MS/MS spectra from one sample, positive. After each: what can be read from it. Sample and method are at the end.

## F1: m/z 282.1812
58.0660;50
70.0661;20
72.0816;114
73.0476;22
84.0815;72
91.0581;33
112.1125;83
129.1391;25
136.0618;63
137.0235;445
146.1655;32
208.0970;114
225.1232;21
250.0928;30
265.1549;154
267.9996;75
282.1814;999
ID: Fragments with one fitting formula: 146.1655 C7H20N3+, 129.1391 C7H17N2+, 112.1125 C7H14N+. RT 25 s.

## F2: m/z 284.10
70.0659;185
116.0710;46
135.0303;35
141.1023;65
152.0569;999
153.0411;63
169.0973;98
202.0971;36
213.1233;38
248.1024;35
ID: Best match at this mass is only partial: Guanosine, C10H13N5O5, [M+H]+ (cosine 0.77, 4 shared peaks). Fragments with one fitting formula: 169.0973 C8H13N2O2+, 141.1023 C7H13N2O+. RT 25 s.

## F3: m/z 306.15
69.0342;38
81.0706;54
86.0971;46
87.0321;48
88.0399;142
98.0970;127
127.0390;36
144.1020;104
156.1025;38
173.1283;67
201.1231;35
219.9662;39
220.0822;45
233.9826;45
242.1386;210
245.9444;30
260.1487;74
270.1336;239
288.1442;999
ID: Fragments with one fitting formula: 173.1283 C8H17N2O2+, 144.1020 C7H14NO2+, 98.0970 C6H12N+, 88.0399 C3H6NO2+. RT 26 s.

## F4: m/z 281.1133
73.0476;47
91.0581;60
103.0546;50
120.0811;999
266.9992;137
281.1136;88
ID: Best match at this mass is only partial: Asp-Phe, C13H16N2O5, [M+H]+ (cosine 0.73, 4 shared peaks). Fragments with one fitting formula: 120.0811 C8H10N+, 103.0546 C8H7+. Commonly read as 120.0811 (phenylalanine immonium), though other structures fit. RT 29 s.

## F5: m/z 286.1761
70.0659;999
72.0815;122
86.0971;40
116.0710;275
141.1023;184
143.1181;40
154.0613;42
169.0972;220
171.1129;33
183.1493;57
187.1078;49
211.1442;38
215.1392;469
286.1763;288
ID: Fragments with one fitting formula: 169.0972 C8H13N2O2+, 141.1023 C7H13N2O+, 116.0710 C5H10NO2+. RT 39 s.

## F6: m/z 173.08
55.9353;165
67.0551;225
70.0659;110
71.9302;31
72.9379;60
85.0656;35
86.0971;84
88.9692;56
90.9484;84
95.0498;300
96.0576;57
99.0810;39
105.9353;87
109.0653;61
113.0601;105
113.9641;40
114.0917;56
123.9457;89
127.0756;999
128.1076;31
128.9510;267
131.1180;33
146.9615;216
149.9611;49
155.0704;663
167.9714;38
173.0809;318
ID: Fragments with one fitting formula: 155.0704 C8H11O3+, 127.0756 C7H11O2+, 113.0601 C6H9O2+, 109.0653 C7H9O+, 95.0498 C6H7O+. RT 42 s.

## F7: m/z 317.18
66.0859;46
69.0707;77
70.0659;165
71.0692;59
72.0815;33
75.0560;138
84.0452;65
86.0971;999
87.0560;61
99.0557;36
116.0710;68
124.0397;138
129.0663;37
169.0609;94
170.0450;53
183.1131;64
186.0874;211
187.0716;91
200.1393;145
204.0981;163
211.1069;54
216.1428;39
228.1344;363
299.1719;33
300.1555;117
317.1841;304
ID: Fragments with one fitting formula: 116.0710 C5H10NO2+. RT 44 s.

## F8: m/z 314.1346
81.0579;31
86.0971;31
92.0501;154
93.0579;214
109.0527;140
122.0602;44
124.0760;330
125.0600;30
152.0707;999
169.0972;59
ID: Fragments with one fitting formula: 169.0972 C8H13N2O2+, 152.0707 C8H10NO2+, 124.0760 C7H10NO+, 92.0501 C6H6N+. RT 58 s.

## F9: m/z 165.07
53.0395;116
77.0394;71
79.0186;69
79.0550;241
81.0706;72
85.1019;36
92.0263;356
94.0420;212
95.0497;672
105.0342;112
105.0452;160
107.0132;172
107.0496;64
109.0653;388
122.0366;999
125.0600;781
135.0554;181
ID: Not annotated. RT 58 s.

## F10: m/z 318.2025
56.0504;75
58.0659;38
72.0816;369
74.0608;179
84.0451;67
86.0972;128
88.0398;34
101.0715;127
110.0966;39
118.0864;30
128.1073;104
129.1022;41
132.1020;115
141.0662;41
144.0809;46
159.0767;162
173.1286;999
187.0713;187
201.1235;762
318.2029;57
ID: Fragments with one fitting formula: 173.1286 C8H17N2O2+, 159.0767 C6H11N2O3+, 132.1020 C6H14NO2+, 128.1073 C7H14NO+, 101.0715 C4H9N2O+. RT 67 s.

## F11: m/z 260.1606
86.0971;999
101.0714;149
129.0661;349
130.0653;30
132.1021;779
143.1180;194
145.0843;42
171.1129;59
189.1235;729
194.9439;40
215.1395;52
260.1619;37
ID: Fragments with one fitting formula: 171.1129 C8H15N2O2+, 143.1180 C7H15N2O+, 132.1021 C6H14NO2+, 129.0661 C5H9N2O2+, 101.0714 C4H9N2O+. RT 70 s.

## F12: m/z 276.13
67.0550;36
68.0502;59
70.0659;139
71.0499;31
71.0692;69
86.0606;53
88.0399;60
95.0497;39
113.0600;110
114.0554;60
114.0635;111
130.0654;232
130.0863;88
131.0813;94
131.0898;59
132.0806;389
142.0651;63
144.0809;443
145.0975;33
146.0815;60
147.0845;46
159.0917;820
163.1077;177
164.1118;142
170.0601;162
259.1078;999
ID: Fragments with one fitting formula: 163.1077 C6H15N2O3+, 132.0806 C9H10N+, 131.0813 C5H11N2O2+, 130.0863 C6H12NO2+. RT 76 s.

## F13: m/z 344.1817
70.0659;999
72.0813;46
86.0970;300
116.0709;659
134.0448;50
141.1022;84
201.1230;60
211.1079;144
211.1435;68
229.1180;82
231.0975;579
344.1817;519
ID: Fragments with one fitting formula: 141.1022 C7H13N2O+, 116.0709 C5H10NO2+, 86.0970 C5H12N+. Commonly read as 86.0970 (leucine or isoleucine immonium), though other structures fit. RT 77 s.

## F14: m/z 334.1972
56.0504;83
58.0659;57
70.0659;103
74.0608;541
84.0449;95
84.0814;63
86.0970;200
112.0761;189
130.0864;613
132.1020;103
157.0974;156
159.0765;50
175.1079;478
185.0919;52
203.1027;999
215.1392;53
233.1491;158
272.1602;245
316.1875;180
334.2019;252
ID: Fragments with one fitting formula: 159.0765 C6H11N2O3+, 157.0974 C7H13N2O2+, 132.1020 C6H14NO2+, 130.0864 C6H12NO2+, 112.0761 C6H10NO+, 86.0970 C5H12N+, 84.0449 C4H6NO+. Commonly read as 86.0970 (leucine or isoleucine immonium), though other structures fit. RT 81 s.

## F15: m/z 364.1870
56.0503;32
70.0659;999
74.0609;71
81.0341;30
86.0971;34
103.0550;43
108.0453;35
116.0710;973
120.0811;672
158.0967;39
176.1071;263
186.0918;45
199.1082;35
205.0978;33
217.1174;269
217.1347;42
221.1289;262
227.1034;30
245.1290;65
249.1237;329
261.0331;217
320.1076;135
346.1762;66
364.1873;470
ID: Fragments with one fitting formula: 120.0811 C8H10N+, 116.0710 C5H10NO2+. Commonly read as 120.0811 (phenylalanine immonium), though other structures fit. RT 106 s.

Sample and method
Organism: Penicillium glabrum
Instrument: Q Exactive Plus
Preparation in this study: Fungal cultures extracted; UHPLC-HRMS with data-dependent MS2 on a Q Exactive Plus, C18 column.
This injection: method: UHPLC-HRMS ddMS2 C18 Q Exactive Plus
Title: environmental fungi dataset 01
